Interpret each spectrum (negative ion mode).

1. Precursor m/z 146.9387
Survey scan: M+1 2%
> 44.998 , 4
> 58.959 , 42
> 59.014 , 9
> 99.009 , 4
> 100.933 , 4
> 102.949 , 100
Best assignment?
Reads as iron adduct ion (FeC2H3O4-). Retention 130 s. Energy setting: 30.

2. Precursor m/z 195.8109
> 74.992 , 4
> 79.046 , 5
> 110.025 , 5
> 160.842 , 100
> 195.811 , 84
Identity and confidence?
Reads as inorganic or metal-containing ion. Retention 130 s. Energy setting: 30.

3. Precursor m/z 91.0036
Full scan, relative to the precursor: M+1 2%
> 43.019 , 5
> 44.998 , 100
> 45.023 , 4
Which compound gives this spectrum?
The ion is C2H3O4-. This scan alone may not settle the call. Retention 130 s. Energy setting: 30.
Annotated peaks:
- 44.998 CHO2- (CH2O2 lost)

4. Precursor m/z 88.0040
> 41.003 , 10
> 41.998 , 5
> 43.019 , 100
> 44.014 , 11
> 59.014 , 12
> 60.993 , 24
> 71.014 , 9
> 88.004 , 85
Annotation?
Mass differences fit HCN to 60.993, CO2 to 44.014. Low-mass fragments fit 41.003 C2HO-. Retention 130 s. Energy setting: 30.

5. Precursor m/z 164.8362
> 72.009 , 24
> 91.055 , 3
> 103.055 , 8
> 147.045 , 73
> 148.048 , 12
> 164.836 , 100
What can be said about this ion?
Unassigned. The spectrum may be mixed. Retention 130 s. Energy setting: 30.

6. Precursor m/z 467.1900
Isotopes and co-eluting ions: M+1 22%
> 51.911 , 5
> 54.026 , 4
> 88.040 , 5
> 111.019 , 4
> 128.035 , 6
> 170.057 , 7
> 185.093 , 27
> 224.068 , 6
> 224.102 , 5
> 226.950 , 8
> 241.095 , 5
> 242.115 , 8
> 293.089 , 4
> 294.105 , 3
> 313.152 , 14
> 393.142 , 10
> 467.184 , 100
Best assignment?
Candidate ion formulas, none certain: C19H27N6O8- 0.52. If right, neutral C19H28N6O8, [M-H]-. If C19H27N6O8-: fragment formulas: 393.142 C17H21N4O7-, 313.152 C13H21N4O5-, 294.105 C8H16N5O7-, 293.089 C12H13N4O5-, 242.115 C10H16N3O4-, 241.095 C9H13N4O4-, 224.068 C9H10N3O4-, 185.093 C8H13N2O3-, 170.057 C6H8N3O3-, 128.035 C5H6NO3-, 111.019 C4H3N2O2-, 88.040 C3H6NO2-. Retention 131 s. Energy setting: 30.

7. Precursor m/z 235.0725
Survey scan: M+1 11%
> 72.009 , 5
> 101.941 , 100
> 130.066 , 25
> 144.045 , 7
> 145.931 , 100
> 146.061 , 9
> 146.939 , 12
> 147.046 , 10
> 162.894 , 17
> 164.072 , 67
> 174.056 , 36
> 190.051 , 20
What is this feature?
The ion is C11H11N2O4-. Much of the strong signal is not assigned to this ion. Retention 131 s. Energy setting: 30.

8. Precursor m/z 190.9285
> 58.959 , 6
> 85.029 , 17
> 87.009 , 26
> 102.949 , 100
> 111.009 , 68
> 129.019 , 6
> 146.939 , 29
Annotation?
Reads as inorganic or metal-containing ion. The spectrum may be mixed. Retention 131 s. Energy setting: 30.

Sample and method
Sample origin: Lacticaseibacillus casei
MS platform: Thermo Orbitrap Exploris 120
Study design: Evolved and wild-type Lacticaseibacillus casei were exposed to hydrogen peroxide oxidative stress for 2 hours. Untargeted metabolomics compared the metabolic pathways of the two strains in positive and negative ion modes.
Sample metadata: material: bacterial cells; medium: MRS; treatment: hydrogen peroxide oxidative stress; method: negative ion mode, reversed phase; dose: 1.5 mM; time: 2 hours; genotype: evolved strain
Dataset: Study on the metabolic pathways of evolutionary Lacticaseibacillus casei and wild-type Lacticaseibacillus casei under oxidative stress
